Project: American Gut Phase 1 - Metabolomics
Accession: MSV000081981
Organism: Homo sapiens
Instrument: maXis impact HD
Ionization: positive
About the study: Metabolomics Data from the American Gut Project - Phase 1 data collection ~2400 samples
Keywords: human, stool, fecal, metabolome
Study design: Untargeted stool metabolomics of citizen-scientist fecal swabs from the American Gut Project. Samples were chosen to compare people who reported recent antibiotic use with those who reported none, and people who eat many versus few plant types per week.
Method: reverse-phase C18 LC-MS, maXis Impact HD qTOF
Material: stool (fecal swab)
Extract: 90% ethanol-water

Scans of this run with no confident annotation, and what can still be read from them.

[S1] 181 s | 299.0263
79.054 8 C6H7+
88.075 10
92.048 9 C6H6N+
99.986 9
116.028 18 C3H6N3S+
123.119 10
136.036 28
143.086 8
148.049 26 C7H6N3O+
175.094 9
184.006 66 C7H6NO3S+
185.005 15
197.012 11 C6H5N4O2S+
234.989 8
283.179 14
284.173 8
297.242 14
299.027 100 precursor
-> C10H11N4O3S2+; most likely C10H10N4O3S2 as [M+H]+. No structure assigned.
Structure candidates for C10H10N4O3S2 [M+H]+, most likely first: Cc1nnc(NS(=O)(=O)c2ccc(NC=O)cc2)s1 (in silico), p=0.13 | 4-[(5-methyl-1,3,4-thiadiazol-2-yl)sulfamoyl]benzamide, Cc1nnc(NS(=O)(=O)c2ccc(C(N)=O)cc2)s1, p=0.04 | none of these, p=0.83

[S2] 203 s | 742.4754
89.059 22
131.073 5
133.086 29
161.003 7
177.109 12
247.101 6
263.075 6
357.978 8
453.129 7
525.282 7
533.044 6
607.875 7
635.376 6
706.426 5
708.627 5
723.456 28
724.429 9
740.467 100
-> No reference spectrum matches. Formula: undetermined. Small ions: 133.086 C6H13O3+, 89.059 C4H9O2+. Commonly read as 133.086 (polyethylene glycol unit), 89.059 (polyethylene glycol unit), though other structures fit.

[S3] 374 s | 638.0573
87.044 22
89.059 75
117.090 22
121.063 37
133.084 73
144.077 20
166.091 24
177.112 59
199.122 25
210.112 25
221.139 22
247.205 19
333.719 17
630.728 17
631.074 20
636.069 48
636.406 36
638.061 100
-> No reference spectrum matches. Formula: undetermined. Small ions: 89.059 C4H9O2+, 87.044 C4H7O2+. Commonly read as 89.059 (polyethylene glycol unit), though other structures fit.

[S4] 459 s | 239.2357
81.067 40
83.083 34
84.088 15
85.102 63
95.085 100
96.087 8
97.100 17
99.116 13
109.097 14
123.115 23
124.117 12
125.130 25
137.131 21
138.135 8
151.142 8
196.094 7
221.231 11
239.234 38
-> The ion is C16H31O+. This scan alone may not settle the call.

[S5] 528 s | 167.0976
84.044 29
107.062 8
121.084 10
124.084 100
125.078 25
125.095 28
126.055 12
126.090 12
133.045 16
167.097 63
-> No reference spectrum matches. Formula: undetermined.
